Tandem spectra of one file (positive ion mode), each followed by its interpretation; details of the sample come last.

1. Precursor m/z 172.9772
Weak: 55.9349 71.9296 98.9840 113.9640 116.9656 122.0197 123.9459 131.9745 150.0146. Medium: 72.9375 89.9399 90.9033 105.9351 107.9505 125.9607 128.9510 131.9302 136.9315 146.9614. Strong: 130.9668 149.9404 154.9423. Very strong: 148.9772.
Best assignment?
Likely inorganic or metal-containing ion. (p = 0.80). Elutes at 0.3 min.

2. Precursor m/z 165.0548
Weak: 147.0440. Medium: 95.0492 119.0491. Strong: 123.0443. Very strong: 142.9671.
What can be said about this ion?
Composition C9H9O3+; not identified further. Much of the strong signal is not assigned to this ion. Elutes at 0.4 min.

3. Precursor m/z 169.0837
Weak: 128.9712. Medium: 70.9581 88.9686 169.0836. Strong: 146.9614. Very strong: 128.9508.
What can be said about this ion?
Likely inorganic or metal-containing ion. (p = 0.80). Elutes at 0.5 min.

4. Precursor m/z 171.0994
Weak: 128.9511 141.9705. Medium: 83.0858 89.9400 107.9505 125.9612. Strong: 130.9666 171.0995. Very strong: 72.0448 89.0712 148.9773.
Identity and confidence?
No confident formula. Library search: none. Elutes at 1.4 min.

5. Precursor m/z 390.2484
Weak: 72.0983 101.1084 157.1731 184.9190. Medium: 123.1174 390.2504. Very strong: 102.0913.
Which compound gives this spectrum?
Tentative composition C19H36NO7+. A better scan would help confirm this. (p = 0.70). Elutes at 2.1 min.
Annotated peaks: 390.2504 C19H36NO7+ precursor | 123.1174 C9H15+ | 102.0913 C5H12NO+

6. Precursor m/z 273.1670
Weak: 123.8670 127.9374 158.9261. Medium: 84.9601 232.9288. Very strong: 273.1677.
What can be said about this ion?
Composition C12H26NaO5+; not identified further. This ion alone may not settle the call. Elutes at 3.0 min.

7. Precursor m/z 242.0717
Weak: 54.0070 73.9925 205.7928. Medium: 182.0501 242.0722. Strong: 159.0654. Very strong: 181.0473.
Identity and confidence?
Likely triacetin, CC(=O)OCC(COC(C)=O)OC(C)=O (C9H14O6, [M+Na]+). Likely class: Glycerolipids. What was isolated is the M+1 isotope of that ion. (p = 0.84). Elutes at 3.0 min.

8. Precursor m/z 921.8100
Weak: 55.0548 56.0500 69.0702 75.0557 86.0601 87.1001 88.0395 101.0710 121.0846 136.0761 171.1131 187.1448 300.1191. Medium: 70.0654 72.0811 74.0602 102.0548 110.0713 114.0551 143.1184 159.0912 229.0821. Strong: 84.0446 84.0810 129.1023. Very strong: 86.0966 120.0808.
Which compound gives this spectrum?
No confident formula. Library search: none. Elutes at 4.1 min.

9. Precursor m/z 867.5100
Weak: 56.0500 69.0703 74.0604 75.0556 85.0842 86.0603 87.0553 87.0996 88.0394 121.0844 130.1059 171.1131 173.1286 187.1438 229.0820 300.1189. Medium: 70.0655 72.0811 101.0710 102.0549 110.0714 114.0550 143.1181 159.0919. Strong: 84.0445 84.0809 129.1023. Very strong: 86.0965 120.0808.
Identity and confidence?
No confident formula. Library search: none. Elutes at 4.2 min.

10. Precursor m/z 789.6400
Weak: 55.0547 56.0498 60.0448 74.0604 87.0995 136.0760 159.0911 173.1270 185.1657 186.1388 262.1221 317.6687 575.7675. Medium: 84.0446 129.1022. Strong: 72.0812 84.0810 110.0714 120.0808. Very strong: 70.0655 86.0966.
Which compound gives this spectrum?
No confident formula. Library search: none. Elutes at 4.5 min.

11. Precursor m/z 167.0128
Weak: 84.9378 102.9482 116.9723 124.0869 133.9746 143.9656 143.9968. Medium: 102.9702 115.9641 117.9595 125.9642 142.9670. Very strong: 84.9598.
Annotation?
Likely inorganic or metal-containing ion. (p = 0.80). Elutes at 6.8 min.

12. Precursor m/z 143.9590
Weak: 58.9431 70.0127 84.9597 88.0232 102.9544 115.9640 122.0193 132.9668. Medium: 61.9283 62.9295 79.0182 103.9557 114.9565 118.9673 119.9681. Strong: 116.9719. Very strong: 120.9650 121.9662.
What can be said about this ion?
Likely inorganic or metal-containing ion. (p = 0.80). Elutes at 7.6 min.

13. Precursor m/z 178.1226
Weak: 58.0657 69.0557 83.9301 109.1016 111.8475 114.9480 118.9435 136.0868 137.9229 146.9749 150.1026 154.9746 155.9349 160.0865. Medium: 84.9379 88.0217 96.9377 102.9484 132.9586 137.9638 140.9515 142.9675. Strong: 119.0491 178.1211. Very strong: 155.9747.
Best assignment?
Precursor loses C3H9N to 119.0491. No confident formula. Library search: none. Elutes at 8.2 min.

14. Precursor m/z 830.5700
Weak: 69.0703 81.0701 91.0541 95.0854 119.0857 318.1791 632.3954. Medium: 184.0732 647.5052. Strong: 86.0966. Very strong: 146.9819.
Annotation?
Likely formula C46H82NO8P ([M+Na]+, ion C46H82NNaO8P+). Likely class: Glycerophospholipids. (p = 0.88). Elutes at 8.5 min.
Annotated peaks: 146.9819 C2H5NaO4P+ | 119.0857 C9H11+ | 95.0854 C7H11+ | 91.0541 C7H7+ | 86.0966 C5H12N+ | 81.0701 C6H9+ | 69.0703 C5H9+

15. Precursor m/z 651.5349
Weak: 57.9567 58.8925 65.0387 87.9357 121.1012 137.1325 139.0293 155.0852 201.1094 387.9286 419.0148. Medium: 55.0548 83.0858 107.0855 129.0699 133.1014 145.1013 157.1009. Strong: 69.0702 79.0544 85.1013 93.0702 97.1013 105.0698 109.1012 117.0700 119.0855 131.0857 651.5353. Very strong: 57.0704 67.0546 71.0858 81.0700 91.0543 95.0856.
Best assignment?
Tentative composition C43H71O4+. Elutes at 8.5 min.
Annotated peaks: 651.5353 C43H71O4+ precursor | 157.1009 C12H13+ | 155.0852 C12H11+ | 145.1013 C11H13+ | 137.1325 C10H17+ | 133.1014 C10H13+ | 131.0857 C10H11+ | 129.0699 C10H9+ | 121.1012 C9H13+ | 119.0855 C9H11+ | 117.0700 C9H9+ | 109.1012 C8H13+ | 107.0855 C8H11+ | 105.0698 C8H9+ | 97.1013 C7H13+ | 95.0856 C7H11+ | 93.0702 C7H9+ | 91.0543 C7H7+ | 85.1013 C6H13+ | 83.0858 C6H11+ | 81.0700 C6H9+ | 79.0544 C6H7+ | 71.0858 C5H11+ | 69.0702 C5H9+ | 67.0546 C5H7+ | 65.0387 C5H5+ | 57.0704 C4H9+ | 55.0548 C4H7+

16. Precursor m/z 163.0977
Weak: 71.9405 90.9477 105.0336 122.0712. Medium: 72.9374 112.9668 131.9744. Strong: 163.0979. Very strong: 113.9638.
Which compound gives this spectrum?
Tentative composition C8H11N4+. The call may need more than this one scan. Much of the strong signal is not assigned to this ion. Elutes at 8.6 min.

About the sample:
Acquired on: Q Exactive
Study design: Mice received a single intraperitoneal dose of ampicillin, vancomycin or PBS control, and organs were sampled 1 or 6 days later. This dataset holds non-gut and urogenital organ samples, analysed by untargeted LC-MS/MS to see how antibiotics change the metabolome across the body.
Run type: blank
Dataset: ABX 3D Mouse Plates 22-28
